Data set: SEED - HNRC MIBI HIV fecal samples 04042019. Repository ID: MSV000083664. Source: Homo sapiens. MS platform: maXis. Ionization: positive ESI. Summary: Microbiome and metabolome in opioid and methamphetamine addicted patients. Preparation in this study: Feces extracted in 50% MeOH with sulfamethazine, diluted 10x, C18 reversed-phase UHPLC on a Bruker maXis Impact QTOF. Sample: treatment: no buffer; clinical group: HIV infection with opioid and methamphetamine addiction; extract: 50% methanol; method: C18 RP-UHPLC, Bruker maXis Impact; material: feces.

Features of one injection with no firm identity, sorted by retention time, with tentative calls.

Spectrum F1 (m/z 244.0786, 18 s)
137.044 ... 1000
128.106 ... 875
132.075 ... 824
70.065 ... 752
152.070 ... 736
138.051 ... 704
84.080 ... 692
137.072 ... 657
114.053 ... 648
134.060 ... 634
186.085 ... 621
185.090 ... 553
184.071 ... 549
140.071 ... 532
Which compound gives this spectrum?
Small ions: 84.080 C5H10N+, 70.065 C4H8N+.

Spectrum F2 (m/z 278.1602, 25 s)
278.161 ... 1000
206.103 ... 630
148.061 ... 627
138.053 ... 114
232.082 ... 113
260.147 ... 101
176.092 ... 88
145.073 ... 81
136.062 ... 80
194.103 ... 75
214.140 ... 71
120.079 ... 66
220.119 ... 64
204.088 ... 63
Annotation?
Candidate ion formulas, none certain: C12H24NO6+ 0.74. Top candidate: [M+H]+ of C12H23NO6. Assuming C12H24NO6+: fragment formulas: 260.147 C12H22NO5+, 206.103 C8H16NO5+, 176.092 C7H14NO4+, 148.061 C5H10NO4+, 138.053 C7H8NO2+, 120.079 C8H10N+. Losses from the precursor: H2O to 260.147.

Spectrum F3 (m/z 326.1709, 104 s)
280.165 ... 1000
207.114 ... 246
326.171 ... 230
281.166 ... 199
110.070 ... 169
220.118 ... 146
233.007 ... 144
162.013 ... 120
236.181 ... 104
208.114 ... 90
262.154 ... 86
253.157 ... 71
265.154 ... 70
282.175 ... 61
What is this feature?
C15H24N3O5+; most likely C15H23N3O5 as [M+H]+. No structure assigned. Likely class: Carboxylic acids and derivatives.
Assigned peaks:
110.070: C5H8N3+
162.013: C3H4N3O5+
220.118: C9H18NO5+
262.154: C14H20N3O2+ (loss of CH2O2 + H2O)
265.154: C14H21N2O3+ (loss of CH3NO2)
280.165: C14H22N3O3+ (loss of CH2O2)
326.171: C15H24N3O5+ (precursor)
Structure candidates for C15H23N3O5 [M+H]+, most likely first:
0.20 O=C(O)CCCCCCCC(=O)NC(Cc1cnc[nH]1)C(=O)O (in silico)
0.80 none of these

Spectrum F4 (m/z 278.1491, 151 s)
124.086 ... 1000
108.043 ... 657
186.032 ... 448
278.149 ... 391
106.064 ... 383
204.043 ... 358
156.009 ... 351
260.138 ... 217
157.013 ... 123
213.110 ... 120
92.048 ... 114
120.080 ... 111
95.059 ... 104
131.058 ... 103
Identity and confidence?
Tentative composition C14H20N3O3+. This ion alone may not settle the call.
Assigned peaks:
92.048: C6H6N+
95.059: C5H7N2+
106.064: C7H8N+
108.043: C6H6NO+
120.080: C8H10N+
124.086: C6H10N3+
131.058: C8H7N2+
260.138: C14H18N3O2+ (loss of H2O)
278.149: C14H20N3O3+ (precursor)

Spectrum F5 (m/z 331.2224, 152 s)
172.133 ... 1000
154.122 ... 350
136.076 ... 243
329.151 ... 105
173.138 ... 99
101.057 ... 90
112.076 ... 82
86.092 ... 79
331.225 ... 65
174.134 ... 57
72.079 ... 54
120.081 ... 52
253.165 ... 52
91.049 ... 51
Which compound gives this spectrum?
C16H31N2O5+; most likely C16H30N2O5 as [M+H]+. No structure assigned. Likely class: Carboxylic acids and derivatives. A better scan would help confirm this.
Assigned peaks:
91.049: C2H7N2O2+
112.076: C6H10NO+
120.081: C8H10N+
136.076: C8H10NO+
154.122: C9H16NO+
172.133: C9H18NO2+

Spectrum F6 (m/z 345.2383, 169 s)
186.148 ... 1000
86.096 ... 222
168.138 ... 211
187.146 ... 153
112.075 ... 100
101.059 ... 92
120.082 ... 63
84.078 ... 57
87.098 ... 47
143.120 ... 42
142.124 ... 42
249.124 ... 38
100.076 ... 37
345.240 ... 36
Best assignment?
C17H33N2O5+; most likely C17H32N2O5 as [M+H]+. No structure assigned. Likely class: Carboxylic acids and derivatives.
Assigned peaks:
86.096: C5H12N+
101.059: C5H9O2+
112.075: C6H10NO+
168.138: C10H18NO+
186.148: C10H20NO2+
187.146: C14H19+
345.240: C17H33N2O5+ (precursor)

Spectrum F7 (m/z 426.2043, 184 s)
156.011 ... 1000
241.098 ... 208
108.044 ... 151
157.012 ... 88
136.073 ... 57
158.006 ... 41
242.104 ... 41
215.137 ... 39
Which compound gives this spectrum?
Candidate ion formulas, none certain: C20H32N3O5S+ 0.08.

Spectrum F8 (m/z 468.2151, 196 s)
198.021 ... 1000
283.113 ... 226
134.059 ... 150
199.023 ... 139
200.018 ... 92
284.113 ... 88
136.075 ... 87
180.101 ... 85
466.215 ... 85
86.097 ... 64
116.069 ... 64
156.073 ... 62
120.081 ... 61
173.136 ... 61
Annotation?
Small ions: 120.081 C8H10N+, 116.069 C5H10NO2+, 86.097 C5H12N+.

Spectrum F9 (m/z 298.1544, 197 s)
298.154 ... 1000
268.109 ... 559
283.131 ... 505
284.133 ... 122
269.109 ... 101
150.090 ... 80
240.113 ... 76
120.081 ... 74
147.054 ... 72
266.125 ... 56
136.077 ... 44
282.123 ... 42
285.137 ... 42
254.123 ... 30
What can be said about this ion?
Tentatively COc1ccc2nc(Cc3ncc(C)c(OC)c3C)[nH]c2c1 (C17H19N3O2, [M+H]+).
Assigned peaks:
120.081: C8H10N+
147.054: C8H7N2O+
150.090: C9H12NO+
266.125: C16H16N3O+ (loss of CH4O)
268.109: C15H14N3O2+ (loss of C2H6)
282.123: C16H16N3O2+ (loss of CH4)
298.154: C17H20N3O2+ (precursor)
Structure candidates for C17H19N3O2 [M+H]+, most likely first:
0.51 COc1ccc2nc(Cc3ncc(C)c(OC)c3C)[nH]c2c1
0.16 C=C1C(C)=C(OC)C(C)=CN1c1nc2ccc(OC)cc2[nH]1
0.04 COc1ccc2c(c1)=NC(C)(c1ncc(C)c(OC)c1C)N=2
0.29 none of these

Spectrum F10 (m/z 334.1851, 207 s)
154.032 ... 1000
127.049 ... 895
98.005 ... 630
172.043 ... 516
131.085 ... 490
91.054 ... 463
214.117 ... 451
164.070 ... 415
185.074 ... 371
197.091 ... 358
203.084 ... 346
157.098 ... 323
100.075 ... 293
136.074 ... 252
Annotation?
Small ions: 131.085 C10H11+, 91.054 C7H7+.

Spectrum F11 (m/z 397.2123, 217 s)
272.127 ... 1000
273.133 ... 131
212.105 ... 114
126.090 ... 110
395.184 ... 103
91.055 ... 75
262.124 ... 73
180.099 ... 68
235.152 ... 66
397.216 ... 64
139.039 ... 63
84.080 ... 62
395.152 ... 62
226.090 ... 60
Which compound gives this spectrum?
Tentative composition C23H29N2O4+.
Assigned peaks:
84.080: C5H10N+
91.055: C7H7+
126.090: C7H12NO+
139.039: C7H7O3+
212.105: C14H14NO+
272.127: C16H18NO3+

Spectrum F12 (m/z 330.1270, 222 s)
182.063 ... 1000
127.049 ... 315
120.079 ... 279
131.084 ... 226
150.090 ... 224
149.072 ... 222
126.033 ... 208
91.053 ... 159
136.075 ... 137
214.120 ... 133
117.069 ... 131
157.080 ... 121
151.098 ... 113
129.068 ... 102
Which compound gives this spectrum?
Likely Ufiprazole, COc1ccc2nc(SCc3ncc(C)c(OC)c3C)[nH]c2c1 (C17H19N3O2S, [M+H]+). Likely class: Benzimidazoles.
Assigned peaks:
91.053: C7H7+
117.069: C9H9+
120.079: C8H10N+
127.049: C5H7N2O2+
129.068: C10H9+
131.084: C10H11+
136.075: C8H10NO+ (piece *c1ncc(C)c(OC)c1C)
149.072: C5H13N2OS+
150.090: C9H12NO+ (piece *Cc1ncc(C)c(OC)c1C)
182.063: C9H12NOS+ (piece *SCc1ncc(C)c(OC)c1C)
214.120: C14H16NO+
Structure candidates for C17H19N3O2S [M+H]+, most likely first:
0.81 Ufiprazole, COc1ccc2nc(SCc3ncc(C)c(OC)c3C)[nH]c2c1
0.03 COc1ccc2c(c1)ncn2SCc1ncc(C)c(OC)c1C
0.03 COc1c(C)cnc(CSc2nc3ccccc3n2OC)c1C
0.13 none of these

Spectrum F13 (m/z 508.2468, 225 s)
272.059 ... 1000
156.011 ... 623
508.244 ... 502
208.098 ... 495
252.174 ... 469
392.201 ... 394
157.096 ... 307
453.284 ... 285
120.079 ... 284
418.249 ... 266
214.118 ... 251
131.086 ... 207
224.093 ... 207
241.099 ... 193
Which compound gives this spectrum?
Not annotated.

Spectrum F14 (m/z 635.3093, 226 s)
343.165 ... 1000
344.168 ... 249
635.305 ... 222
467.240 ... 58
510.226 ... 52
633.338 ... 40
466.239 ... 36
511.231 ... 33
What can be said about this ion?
Tentative composition C34H43N4O8+. A better scan would help confirm this.
Assigned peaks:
510.226: C32H32NO5+
635.305: C34H43N4O8+ (precursor)

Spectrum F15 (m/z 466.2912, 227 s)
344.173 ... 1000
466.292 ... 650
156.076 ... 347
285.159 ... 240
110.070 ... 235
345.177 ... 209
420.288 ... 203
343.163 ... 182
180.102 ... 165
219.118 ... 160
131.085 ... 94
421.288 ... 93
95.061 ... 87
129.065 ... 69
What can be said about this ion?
Losses from the precursor: CH2O2 to 420.288. Small ions: 131.085 C10H11+, 95.061 C5H7N2+.
